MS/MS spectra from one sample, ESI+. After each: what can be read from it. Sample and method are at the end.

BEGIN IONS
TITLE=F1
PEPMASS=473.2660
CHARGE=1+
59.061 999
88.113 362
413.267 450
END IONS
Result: Low-mass fragments fit 88.113 C5H14N+, 59.061 C2H7N2+. No confident formula. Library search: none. Eluted at 1051 s.

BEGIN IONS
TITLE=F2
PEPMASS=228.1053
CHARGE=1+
55.055 18 C4H7+
67.055 74 C5H7+
69.071 46 C5H9+
81.071 92 C6H9+
83.086 75 C6H11+
90.977 30
91.928 14
91.933 26
93.058 17
93.070 32 C7H9+
95.086 209 C7H11+
97.102 48 C7H13+
100.113 13 C6H14N+
106.066 192 C7H8N+
109.102 123 C8H13+
111.081 14 C7H11O+
133.101 16 C10H13+
141.001 17 C6H5O2S+
149.024 118
168.048 18 C8H10NOS+
175.148 96
184.100 113
185.050 40
185.104 19
186.058 315 C8H12NO2S+
193.159 41
210.185 59
228.105 999 C11H18NO2S+ precursor
END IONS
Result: Tentative composition C11H18NO2S+. The call may need more than this one scan. Eluted at 1053 s.

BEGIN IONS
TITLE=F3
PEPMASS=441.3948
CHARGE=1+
55.055 31
57.071 307 C4H9+
59.061 999
71.086 414 C5H11+
85.102 196 C6H13+
88.113 189
91.933 106
101.060 338 C5H9O2+
111.045 270 C6H7O2+
129.055 339 C6H9O3+
147.065 297 C6H11O4+
383.202 31
END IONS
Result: Likely formula C27H52O4 ([M+H]+, ion C27H53O4+). Eluted at 1053 s.
Candidates for C27H52O4 [M+H]+, with the chance of each: CCCCCCCCCCCCCOC(=O)CCCCC(=O)OCCCCCCCC (in silico) (0.14); none of these (0.86)

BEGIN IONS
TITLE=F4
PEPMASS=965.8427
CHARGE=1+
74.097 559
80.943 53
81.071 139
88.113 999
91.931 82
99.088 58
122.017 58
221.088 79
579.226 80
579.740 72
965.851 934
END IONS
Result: Composition C61H114NaO6+; not identified further. Another ion of the same compound would help confirm this. Much of the strong signal is not assigned to this ion. Eluted at 1056 s.

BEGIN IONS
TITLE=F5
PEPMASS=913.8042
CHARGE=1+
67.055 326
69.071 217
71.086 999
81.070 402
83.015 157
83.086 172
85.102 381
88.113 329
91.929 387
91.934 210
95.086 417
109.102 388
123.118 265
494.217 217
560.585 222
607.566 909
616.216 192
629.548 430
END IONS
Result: Low-mass fragments fit 123.118 C9H15+, 109.102 C8H13+, 95.086 C7H11+, 88.113 C5H14N+, 85.102 C6H13+, 83.086 C6H11+, 81.070 C6H9+, 71.086 C5H11+, 69.071 C5H9+, 67.055 C5H7+. No confident formula. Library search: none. Eluted at 1056 s.

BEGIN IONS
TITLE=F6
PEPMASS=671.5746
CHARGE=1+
57.071 49 C4H9+
59.061 98
67.964 60
71.086 45 C5H11+
73.029 241 C3H5O2+
80.948 69
81.071 89 C6H9+
91.932 76
95.086 235 C7H11+
97.101 71 C7H13+
105.070 70 C8H9+
109.102 122 C8H13+
121.102 75 C9H13+
145.895 67
147.117 113 C11H15+
161.132 110 C12H17+
175.149 95 C13H19+
303.232 77
369.350 651
370.354 435
671.577 999 C45H76NaO2+ precursor
END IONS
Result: Tentative composition C45H76NaO2+. Eluted at 1060 s.

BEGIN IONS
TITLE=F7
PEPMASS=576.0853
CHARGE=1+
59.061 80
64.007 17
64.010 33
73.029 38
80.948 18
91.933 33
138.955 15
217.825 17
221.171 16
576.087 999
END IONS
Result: Low-mass fragments fit 73.029 C3H5O2+, 59.061 C2H7N2+. No confident formula. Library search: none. Eluted at 1065 s.

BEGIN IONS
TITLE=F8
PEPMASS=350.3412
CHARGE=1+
59.061 183
62.083 17
62.983 96
69.071 134 C5H9+
80.949 90
80.998 25
84.081 28 C5H10N+
86.097 272 C5H12N+
88.113 44 C5H14N+
91.929 46
91.934 71
93.057 23
93.989 21
112.076 194 C6H10NO+
149.023 27
251.732 20
350.342 999 C23H44NO+ precursor
END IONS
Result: Likely formula C23H43NO ([M+H]+, ion C23H44NO+). Eluted at 1066 s.

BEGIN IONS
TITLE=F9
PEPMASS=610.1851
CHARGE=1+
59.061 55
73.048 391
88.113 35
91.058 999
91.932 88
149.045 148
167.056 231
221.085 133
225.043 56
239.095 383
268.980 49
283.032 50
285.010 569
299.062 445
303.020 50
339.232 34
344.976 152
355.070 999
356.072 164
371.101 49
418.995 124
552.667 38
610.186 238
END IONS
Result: Reads as siloxane background ion. Eluted at 1070 s.

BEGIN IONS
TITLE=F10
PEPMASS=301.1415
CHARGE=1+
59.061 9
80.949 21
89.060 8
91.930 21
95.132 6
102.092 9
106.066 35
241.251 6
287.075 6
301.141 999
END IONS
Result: Low-mass fragments fit 106.066 C7H8N+, 89.060 C4H9O2+, 59.061 C2H7N2+. Commonly read as 89.060 (polyethylene glycol unit), though other structures fit. No confident formula. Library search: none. Eluted at 1072 s.

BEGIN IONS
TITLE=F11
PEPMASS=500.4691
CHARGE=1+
50.036 41
57.071 743 C4H9+
59.061 999
71.086 836 C5H11+
74.097 94
78.973 50
85.102 736 C6H13+
88.113 110
94.903 64
99.118 78 C7H15+
101.060 427 C5H9O2+
111.045 443 C6H7O2+
129.055 505 C6H9O3+
147.065 322 C6H11O4+
164.082 64
297.243 476
315.255 71 C18H35O4+
483.440 227 C30H59O4+
484.445 67
END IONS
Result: Likely formula C30H58O4 ([M+NH4]+, ion C30H62NO4+). Eluted at 1077 s.
Candidates for C30H58O4 [M+NH4]+, with the chance of each: bis(10-methylundecyl) hexanedioate, CC(C)CCCCCCCCCOC(=O)CCCCC(=O)OCCCCCCCCCC(C)C (0.16); didodecyl hexanedioate, CCCCCCCCCCCCOC(=O)CCCCC(=O)OCCCCCCCCCCCC (0.10); bis(2-butyloctyl) hexanedioate, CCCCCCC(CCCC)COC(=O)CCCCC(=O)OCC(CCCC)CCCCCC (0.04); bis(2-ethyldecyl) hexanedioate, CCCCCCCCC(CC)COC(=O)CCCCC(=O)OCC(CC)CCCCCCCC (0.03); none of these (0.67)

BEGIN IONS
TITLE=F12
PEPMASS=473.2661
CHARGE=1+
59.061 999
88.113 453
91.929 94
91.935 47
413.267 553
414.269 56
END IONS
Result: Low-mass fragments fit 88.113 C5H14N+, 59.061 C2H7N2+. Formula candidates: C26H37N2O6+ 0.11; C23H41N2O6S+ 0.10. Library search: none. Eluted at 1081 s.

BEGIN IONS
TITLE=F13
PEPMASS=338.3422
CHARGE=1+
57.071 174 C4H9+
59.061 999
60.064 51
60.082 383 C3H10N+
69.071 305 C5H9+
71.086 195 C5H11+
80.949 58
81.071 81 C6H9+
83.086 186 C6H11+
91.929 72
91.934 80
95.086 152 C7H11+
97.102 244 C7H13+
100.076 61 C5H10NO+
103.076 138
107.086 48 C8H11+
109.102 182 C8H13+
111.081 61 C7H11O+
111.117 64 C8H15+
114.091 60 C6H12NO+
121.102 63 C9H13+
123.117 56 C9H15+
125.096 56 C8H13O+
135.117 56 C10H15+
149.023 77
303.306 81 C22H39+
321.316 191 C22H41O+
338.342 931 C22H44NO+ precursor
END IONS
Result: Likely formula C22H43NO ([M+H]+, ion C22H44NO+). Eluted at 1083 s.

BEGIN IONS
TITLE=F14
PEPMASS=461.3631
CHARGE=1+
57.071 584 C4H9+
59.061 530
71.086 720 C5H11+
73.048 41
85.102 824 C6H13+
88.113 131
90.927 35
91.058 40
91.932 142
99.118 54 C7H15+
102.128 999
119.086 33
122.093 35
149.024 652 C8H5O3+
168.011 39
261.284 34
265.757 37
327.231 50
355.229 56
359.029 58
429.385 38
END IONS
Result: Likely formula C29H48O4 ([M+H]+, ion C29H49O4+). Eluted at 1083 s.

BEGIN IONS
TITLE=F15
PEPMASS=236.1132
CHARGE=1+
57.034 49 C3H5O+
91.929 138
91.935 67
113.060 189 C6H9O2+
116.969 45
132.959 31
159.065 999 C7H11O4+
194.154 58
195.035 37
END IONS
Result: [M+NH4]+ of C9H14O6, probably triacetin, CC(=O)OCC(COC(C)=O)OC(C)=O. A better scan would help confirm this. Eluted at 1086 s.
Candidates for C9H14O6 [M+NH4]+, with the chance of each: triacetin, CC(=O)OCC(COC(C)=O)OC(C)=O (0.84); none of these (0.16)

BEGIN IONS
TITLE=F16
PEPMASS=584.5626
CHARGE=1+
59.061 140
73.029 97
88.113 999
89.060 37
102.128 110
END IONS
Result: Low-mass fragments fit 102.128 C6H16N+, 88.113 C5H14N+, 73.029 C3H5O2+. Formula candidates: C36H74NO4+ 0.67. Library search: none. Eluted at 1087 s.

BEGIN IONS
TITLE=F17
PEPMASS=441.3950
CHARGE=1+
57.071 230 C4H9+
59.061 999
71.086 316 C5H11+
85.102 207 C6H13+
87.045 30
88.113 199
91.932 32
101.060 302 C5H9O2+
111.045 307 C6H7O2+
129.055 279 C6H9O3+
147.065 192 C6H11O4+
241.180 51 C14H25O3+
383.204 45
END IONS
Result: Likely formula C27H52O4 ([M+H]+, ion C27H53O4+). Eluted at 1093 s.
Candidates for C27H52O4 [M+H]+, with the chance of each: CCCCCCCCCCCCCOC(=O)CCCCC(=O)OCCCCCCCC (in silico) (0.14); none of these (0.86)

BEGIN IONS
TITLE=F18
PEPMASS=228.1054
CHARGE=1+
55.055 24 C4H7+
67.055 63 C5H7+
69.071 31 C5H9+
81.071 75 C6H9+
83.086 71 C6H11+
85.066 13 C5H9O+
90.977 14
91.930 44
95.086 154 C7H11+
97.102 44 C7H13+
102.128 33
106.066 222 C7H8N+
109.102 73 C8H13+
119.086 14 C9H11+
133.101 13 C10H13+
141.001 14 C6H5O2S+
149.024 82
168.048 31 C8H10NOS+
170.063 14 C8H12NOS+
172.043 14 C7H10NO2S+
175.148 80
184.100 127
185.050 40
186.059 288 C8H12NO2S+
193.159 29
210.185 49
211.170 13
228.105 999 C11H18NO2S+ precursor
END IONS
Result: Tentative composition C11H18NO2S+. The call may need more than this one scan. Eluted at 1096 s.

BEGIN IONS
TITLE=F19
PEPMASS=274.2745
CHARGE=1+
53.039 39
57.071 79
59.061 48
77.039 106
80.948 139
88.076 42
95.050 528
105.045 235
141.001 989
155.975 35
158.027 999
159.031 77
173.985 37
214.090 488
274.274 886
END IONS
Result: Composition C16H36NO2+; not identified further. Much of the strong signal is not assigned to this ion. Eluted at 1096 s.

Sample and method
Organism: Homo sapiens
MS platform: Q-Exactive
Preparation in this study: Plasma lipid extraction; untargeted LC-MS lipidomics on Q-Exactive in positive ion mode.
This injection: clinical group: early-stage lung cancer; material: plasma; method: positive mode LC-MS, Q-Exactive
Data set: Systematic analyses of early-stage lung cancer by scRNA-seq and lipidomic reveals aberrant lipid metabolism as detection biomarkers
